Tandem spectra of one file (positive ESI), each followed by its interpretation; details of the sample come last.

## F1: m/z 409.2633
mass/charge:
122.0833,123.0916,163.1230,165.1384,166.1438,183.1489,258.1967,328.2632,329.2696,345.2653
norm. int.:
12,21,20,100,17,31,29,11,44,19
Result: Small ions: 165.1384 C10H17N2+, 163.1230 C10H15N2+, 123.0916 C7H11N2+. Observed at 6.8 min.

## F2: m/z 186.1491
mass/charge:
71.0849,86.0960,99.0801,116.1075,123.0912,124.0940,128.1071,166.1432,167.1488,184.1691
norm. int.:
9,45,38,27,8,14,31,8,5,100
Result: Ion C10H20NO2+, likely [M+H]+ of C10H19NO2; structure open. Confidence 0.83. Observed at 6.8 min.
Peaks: 71.0849 = C5H11+; 86.0960 = C5H12N+; 99.0801 = C6H11O+; 116.1075 = C6H14NO+; 128.1071 = C7H14NO+

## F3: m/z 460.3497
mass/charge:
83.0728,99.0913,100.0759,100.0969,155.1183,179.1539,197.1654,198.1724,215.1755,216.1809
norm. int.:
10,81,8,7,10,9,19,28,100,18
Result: Small ions: 155.1183 C8H15N2O+, 99.0913 C5H11N2+. Observed at 6.8 min.

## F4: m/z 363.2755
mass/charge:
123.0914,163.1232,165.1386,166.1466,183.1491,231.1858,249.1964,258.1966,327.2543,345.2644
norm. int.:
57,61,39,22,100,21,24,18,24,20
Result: Losses from the precursor: H2O to 345.2644, 2 H2O to 327.2543. Small ions: 165.1386 C10H17N2+, 123.0914 C7H11N2+. Candidate ion formulas, none certain: C20H35N4O2+ (81% of fragment height). Observed at 6.8 min.

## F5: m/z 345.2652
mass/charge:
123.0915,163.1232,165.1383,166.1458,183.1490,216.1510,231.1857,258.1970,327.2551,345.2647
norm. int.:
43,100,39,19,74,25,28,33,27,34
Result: Tentative composition C20H33N4O+. Confidence 0.54. Observed at 6.8 min.
Peaks: 123.0915 = C7H11N2+; 163.1232 = C10H15N2+; 165.1383 = C10H17N2+; 183.1490 = C10H19N2O+; 216.1510 = C15H20O+•; 231.1857 = C15H23N2+; 258.1970 = C16H24N3+; 327.2551 = C20H31N4+; 345.2647 = C20H33N4O+ precursor

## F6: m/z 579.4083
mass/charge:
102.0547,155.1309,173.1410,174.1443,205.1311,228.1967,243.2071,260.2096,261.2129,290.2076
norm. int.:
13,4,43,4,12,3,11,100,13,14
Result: Tentative composition C26H55N6O8+. This ion alone may not settle the call. Confidence 0.69. Observed at 7.0 min.
Peaks: 102.0547 = C4H8NO2+; 243.2071 = C13H27N2O2+; 290.2076 = C13H28N3O4+

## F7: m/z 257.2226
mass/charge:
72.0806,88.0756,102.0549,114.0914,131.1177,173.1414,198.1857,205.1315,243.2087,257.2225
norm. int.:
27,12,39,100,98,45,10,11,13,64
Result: Candidate ion formulas, none certain: C14H29N2O2+ (82% of fragment height). If C14H29N2O2+: fragment formulas: 198.1857 C12H24NO+, 131.1177 C6H15N2O+, 114.0914 C6H12NO+, 102.0549 C4H8NO2+, 88.0756 C4H10NO+, 72.0806 C4H10N+. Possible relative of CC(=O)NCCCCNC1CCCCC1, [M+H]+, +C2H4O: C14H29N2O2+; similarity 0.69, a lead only. Observed at 7.1 min.

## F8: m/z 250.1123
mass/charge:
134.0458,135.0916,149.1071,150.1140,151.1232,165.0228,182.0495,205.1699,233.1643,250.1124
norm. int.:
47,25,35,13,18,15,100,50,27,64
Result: Tentative composition C11H16N5S+. Confidence 0.55. Observed at 7.3 min.
Ranked candidates for C11H15N5S [M+H]+: N-(3-methylbut-2-enyl)-2-methylsulfanyl-7H-purin-6-amine, CSc1nc(NCC=C(C)C)c2[nH]cnc2n1 (29%); none of these (71%)
Peaks: 134.0458 = C5H4N5+; 135.0916 = C8H11N2+; 149.1071 = C9H13N2+; 150.1140 = C9H14N2+•; 151.1232 = C9H15N2+; 165.0228 = C6H5N4S+; 182.0495 = C6H8N5S+; 250.1124 = C11H16N5S+ precursor

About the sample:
Species: Burkholderia cenocepacia
MS platform: impact II
Medium: M9 minimal medium
Extract: ethyl acetate
Method: positive mode, impact II
Strain: K56-2
Genotype: wild type
Dataset: 04142022 B.cenocepacia pigment specific metabolism
